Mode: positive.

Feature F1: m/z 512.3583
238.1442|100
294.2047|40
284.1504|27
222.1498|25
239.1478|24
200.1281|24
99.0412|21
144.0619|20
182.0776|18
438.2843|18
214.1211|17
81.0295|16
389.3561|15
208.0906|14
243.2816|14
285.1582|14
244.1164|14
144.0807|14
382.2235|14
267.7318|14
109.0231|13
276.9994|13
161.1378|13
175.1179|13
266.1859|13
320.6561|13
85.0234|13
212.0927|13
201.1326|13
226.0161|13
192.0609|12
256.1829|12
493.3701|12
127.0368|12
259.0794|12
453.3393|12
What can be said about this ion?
By mass alone: 161.1378 C6H17N4O+, 144.0807 C10H10N+. Formula: undetermined. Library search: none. It comes off at 8.5 min.

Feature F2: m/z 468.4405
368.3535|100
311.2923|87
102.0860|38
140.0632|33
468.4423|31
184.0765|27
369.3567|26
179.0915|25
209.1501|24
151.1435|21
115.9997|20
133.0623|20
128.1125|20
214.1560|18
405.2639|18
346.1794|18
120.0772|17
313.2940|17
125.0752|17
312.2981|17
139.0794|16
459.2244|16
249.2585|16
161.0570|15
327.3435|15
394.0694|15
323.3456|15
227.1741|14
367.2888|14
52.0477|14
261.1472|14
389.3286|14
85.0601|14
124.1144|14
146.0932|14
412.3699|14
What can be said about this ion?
Ion formula probably C29H58NO3+. Much of the strong signal is not assigned to this ion. It comes off at 8.3 min.

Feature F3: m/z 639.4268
219.1737|100 C15H23O+
220.1748|34
639.4302|17 C39H59O7+ (precursor)
527.2999|14 C31H43O7+
583.3651|10 C35H51O7+ (loss of C4H8)
495.4065|7
219.2141|7
125.0863|7
184.0717|7
365.2041|7
313.2808|7
333.3084|7
402.2961|7
264.2661|6
261.1776|6
584.3801|6
121.0660|6
245.1642|6
422.2538|6
100.0714|6
583.4557|6
221.1842|5
149.0612|5
276.1597|5
300.2876|5
153.1222|5
159.0802|5 C11H11O+
204.0017|5
331.1561|5
203.1536|5
290.1677|5
636.4076|5
219.2713|5
513.3222|5 C31H45O6+
334.2393|4
515.5405|4
Identity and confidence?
Ion formula probably C39H59O7+. This ion alone may not settle the call. (p = 0.61). It comes off at 8.5 min.

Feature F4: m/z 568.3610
383.3517|100 C24H47O3+
384.3510|26
95.0800|25
155.0090|24 C3H8O5P+
284.1846|15 C15H26NO4+
106.0504|15 C3H8NO3+
258.1519|15
432.7542|15
77.0356|14
120.0814|14 C8H10N+
111.1127|14
321.2254|13 C16H33O6+
109.0961|13
232.0353|13 C8H11NO5P+
336.1665|13
128.1033|13
302.1467|13
220.1756|13
427.4156|13
222.1029|12
88.0468|12
140.0585|12
279.1204|12 C15H19O5+
156.0135|12
184.0736|12
218.1567|12
215.1255|11 C11H19O4+
377.3026|11 C24H41O3+
98.9785|11
386.3646|11
426.4093|11
350.3300|11
381.4377|11
465.2755|11 C26H42O5P+
298.1518|11
334.2121|11 C16H33NO4P+
What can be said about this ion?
A weak lead: PS O-21:0, C27H54NO9P, [M+H]+. (p = 0.57). It comes off at 8.4 min.

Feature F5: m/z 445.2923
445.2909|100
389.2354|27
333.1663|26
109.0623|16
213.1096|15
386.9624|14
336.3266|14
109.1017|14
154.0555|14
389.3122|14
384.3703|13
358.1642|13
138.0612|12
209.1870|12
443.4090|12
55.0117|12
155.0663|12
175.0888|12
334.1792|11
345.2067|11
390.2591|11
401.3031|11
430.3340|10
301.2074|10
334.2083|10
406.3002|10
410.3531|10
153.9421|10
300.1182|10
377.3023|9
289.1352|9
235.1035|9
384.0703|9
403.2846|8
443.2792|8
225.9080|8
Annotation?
Ion formula probably C25H42NaO5+. This ion alone may not settle the call. It comes off at 9.0 min.

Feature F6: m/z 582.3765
397.3668|100 C25H49O3+
398.3714|20
280.1565|18
184.0729|17
98.9820|17
234.1477|17 C14H20NO2+
410.3623|13 C25H48NO3+
109.0985|12
182.0927|12 C6H17NO3P+
189.1301|11
224.0303|11 C6H11NO6P+
135.1088|11
106.0465|10
142.1724|10
320.1477|10
249.2212|10 C17H29O+
101.0661|10
155.1362|10
262.1363|10
324.3262|10 C21H42NO+
83.0426|10
259.9539|10
86.0919|9
89.0572|9
209.1129|9
252.0504|9
335.1985|9 C16H32O5P+
337.1740|9 C15H30O6P+
238.0426|9
362.2777|9 C19H41NO3P+
232.1298|9
457.2803|9
580.5318|9
274.1420|8
393.2101|8
161.1329|8 C12H17+
Annotation?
Ion formula probably C28H57NO9P+. Class: Glycerophospholipids. (p = 0.67). It comes off at 8.6 min.

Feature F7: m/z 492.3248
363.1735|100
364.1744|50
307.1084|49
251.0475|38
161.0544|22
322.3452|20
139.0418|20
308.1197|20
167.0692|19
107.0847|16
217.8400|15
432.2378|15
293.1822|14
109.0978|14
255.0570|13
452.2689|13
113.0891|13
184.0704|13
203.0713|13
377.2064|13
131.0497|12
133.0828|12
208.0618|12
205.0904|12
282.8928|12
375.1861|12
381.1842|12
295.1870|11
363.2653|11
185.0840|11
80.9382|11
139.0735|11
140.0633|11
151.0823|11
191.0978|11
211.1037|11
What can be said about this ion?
The ion is C28H47NO4P+. This scan alone may not settle the call. It comes off at 8.3 min.

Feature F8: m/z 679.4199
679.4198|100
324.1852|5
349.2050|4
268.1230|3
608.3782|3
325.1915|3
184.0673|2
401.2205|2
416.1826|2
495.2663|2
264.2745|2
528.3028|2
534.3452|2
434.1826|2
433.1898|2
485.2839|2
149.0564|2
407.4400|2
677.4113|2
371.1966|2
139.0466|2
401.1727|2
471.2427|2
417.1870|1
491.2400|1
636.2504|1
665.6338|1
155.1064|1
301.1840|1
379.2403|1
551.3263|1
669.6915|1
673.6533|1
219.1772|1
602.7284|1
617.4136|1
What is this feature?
Ion formula probably C39H60NaO8+. This ion alone may not settle the call. It comes off at 8.5 min.

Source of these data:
Species named by the depositors: Homo sapiens
Acquired on: maXis
Preparation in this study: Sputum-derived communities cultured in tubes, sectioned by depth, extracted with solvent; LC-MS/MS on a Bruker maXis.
Treatment: untreated
Material: sputum culture section
Project: 3D WinCF Tubes
Tags: cystic fibrosis
Accession: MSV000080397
